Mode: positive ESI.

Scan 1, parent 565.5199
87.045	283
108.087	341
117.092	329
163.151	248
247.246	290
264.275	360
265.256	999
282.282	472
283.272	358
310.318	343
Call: Ion formula C36H69O4+; adduct and structure open. This scan alone may not settle the call. tR 555 s.

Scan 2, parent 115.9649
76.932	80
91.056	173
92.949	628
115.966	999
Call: Likely inorganic or metal-containing ion. This scan alone may not settle the call. Confidence 0.75. tR 558 s.

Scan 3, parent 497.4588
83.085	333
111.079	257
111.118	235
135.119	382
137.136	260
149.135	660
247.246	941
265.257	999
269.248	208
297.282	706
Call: Best ion formula, uncertain: C31H61O4+. Some main peaks are unassigned, so the spectrum may be mixed. tR 560 s.

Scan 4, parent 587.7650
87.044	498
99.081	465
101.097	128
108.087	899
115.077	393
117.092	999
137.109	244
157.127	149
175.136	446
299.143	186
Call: Fragments with one fitting formula: 137.109 C8H13N2+, 87.044 C4H7O2+. Formula: undetermined. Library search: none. tR 562 s.

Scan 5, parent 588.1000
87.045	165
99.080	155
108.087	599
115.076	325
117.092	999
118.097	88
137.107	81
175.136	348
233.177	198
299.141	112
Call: Fragments with one fitting formula: 87.045 C4H7O2+. Formula: undetermined. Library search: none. tR 564 s.

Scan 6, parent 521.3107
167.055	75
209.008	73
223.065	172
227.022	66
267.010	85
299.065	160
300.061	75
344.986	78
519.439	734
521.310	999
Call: Likely siloxane background ion. This scan alone may not settle the call. Confidence 0.93. tR 564 s.

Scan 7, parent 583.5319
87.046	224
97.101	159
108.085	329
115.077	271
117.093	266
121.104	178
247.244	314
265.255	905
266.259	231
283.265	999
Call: [M+H]+ of C36H70O5; a weak lead is 12-(12-hydroxyoctadecanoyloxy)octadecanoic acid, CCCCCCC(O)CCCCCCCCCCC(=O)OC(CCCCCC)CCCCCCCCCCC(=O)O or something close to it. Confidence 0.51. tR 567 s.
Assigned peaks: m/z 283.265 C18H35O2+; m/z 265.255 C18H33O+; m/z 247.244 C18H31+; m/z 117.093 C6H13O2+; m/z 115.077 C6H11O2+; m/z 97.101 C7H13+; m/z 87.046 C4H7O2+
Candidates for C36H70O5 [M+H]+, with the chance of each: 12-(12-hydroxyoctadecanoyloxy)octadecanoic acid, CCCCCCC(O)CCCCCCCCCCC(=O)OC(CCCCCC)CCCCCCCCCCC(=O)O: 0.30; 12-(7-hydroxyoctadecanoyloxy)octadecanoic acid, CCCCCCCCCCCC(O)CCCCCC(=O)OC(CCCCCC)CCCCCCCCCCC(=O)O: 0.11; 12-hydroxyoctadecanoyl 12-hydroxyoctadecanoate, CCCCCCC(O)CCCCCCCCCCC(=O)OC(=O)CCCCCCCCCCC(O)CCCCCC: 0.05; 4-(12-hydroxyoctadecanoyloxy)octadecanoic acid, CCCCCCCCCCCCCCC(CCC(=O)O)OC(=O)CCCCCCCCCCC(O)CCCCCC: 0.05; 17-(17-carboxyheptadecan-2-yloxy)octadecanoic acid, CC(CCCCCCCCCCCCCCCC(=O)O)OC(C)CCCCCCCCCCCCCCCC(=O)O: 0.04; other: 0.45

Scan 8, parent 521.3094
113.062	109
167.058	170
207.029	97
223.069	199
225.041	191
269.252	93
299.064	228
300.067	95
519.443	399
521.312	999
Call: Likely siloxane background ion. This scan alone may not settle the call. Confidence 0.92. tR 567 s.

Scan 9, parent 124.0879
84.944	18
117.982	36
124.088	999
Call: Best ion formula, uncertain: C6H10N3+. This scan alone may not settle the call. tR 569 s.

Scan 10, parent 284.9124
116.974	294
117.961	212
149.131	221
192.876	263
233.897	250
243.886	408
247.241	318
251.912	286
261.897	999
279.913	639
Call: Likely inorganic or metal-containing ion. This scan alone may not settle the call. Confidence 0.78. tR 571 s.

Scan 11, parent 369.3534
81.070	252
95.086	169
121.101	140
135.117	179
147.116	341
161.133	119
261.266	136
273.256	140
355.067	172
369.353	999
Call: Best ion formula, uncertain: C27H45+. tR 572 s.

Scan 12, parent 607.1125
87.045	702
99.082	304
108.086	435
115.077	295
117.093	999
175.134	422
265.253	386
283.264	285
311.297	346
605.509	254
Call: Fragments with one fitting formula: 87.045 C4H7O2+. Formula: undetermined. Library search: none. tR 574 s.

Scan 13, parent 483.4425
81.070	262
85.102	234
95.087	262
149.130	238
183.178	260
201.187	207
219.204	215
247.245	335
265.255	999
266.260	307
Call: Likely formula C30H58O4 ([M+H]+, ion C30H59O4+). Likely class: Fatty Acyls. Confidence 0.74. tR 575 s.
Assigned peaks: m/z 265.255 C18H33O+; m/z 247.245 C18H31+; m/z 201.187 C12H25O2+; m/z 95.087 C7H11+; m/z 85.102 C6H13+; m/z 81.070 C6H9+
Candidates for C30H58O4 [M+H]+, with the chance of each: 14-dodecanoyloxyoctadecanoic acid, CCCCCCCCCCCC(=O)OC(CCCC)CCCCCCCCCCCCC(=O)O: 0.15; 15-dodecanoyloxyoctadecanoic acid, CCCCCCCCCCCC(=O)OC(CCC)CCCCCCCCCCCCCC(=O)O: 0.11; 2-dodecanoyloxyoctadecanoic acid, CCCCCCCCCCCCCCCCC(OC(=O)CCCCCCCCCCC)C(=O)O: 0.11; 11-dodecanoyloxyoctadecanoic acid, CCCCCCCCCCCC(=O)OC(CCCCCCC)CCCCCCCCCC(=O)O: 0.06; 13-dodecanoyloxyoctadecanoic acid, CCCCCCCCCCCC(=O)OC(CCCCC)CCCCCCCCCCCC(=O)O: 0.05; other: 0.52

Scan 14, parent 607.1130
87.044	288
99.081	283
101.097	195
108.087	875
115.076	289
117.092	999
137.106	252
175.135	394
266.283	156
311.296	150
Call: Fragments with one fitting formula: 87.044 C4H7O2+. Formula: undetermined. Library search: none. tR 576 s.

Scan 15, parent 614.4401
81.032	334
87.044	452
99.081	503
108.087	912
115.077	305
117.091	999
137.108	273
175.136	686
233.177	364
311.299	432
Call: Fragments with one fitting formula: 137.108 C8H13N2+, 87.044 C4H7O2+. Formula: undetermined. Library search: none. tR 577 s.

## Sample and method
Organism: Homo sapiens
Instrument: maXis
Preparation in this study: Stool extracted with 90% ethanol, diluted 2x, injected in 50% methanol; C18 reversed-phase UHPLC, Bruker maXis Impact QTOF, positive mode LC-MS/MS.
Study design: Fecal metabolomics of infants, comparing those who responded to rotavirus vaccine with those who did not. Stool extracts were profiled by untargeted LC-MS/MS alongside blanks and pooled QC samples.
Cesarean delivery: Yes
Clinical group: rotavirus vaccine responder
Treatment: antibiotic use: <6 months
Material: stool
Extract: 90% ethanol
Title: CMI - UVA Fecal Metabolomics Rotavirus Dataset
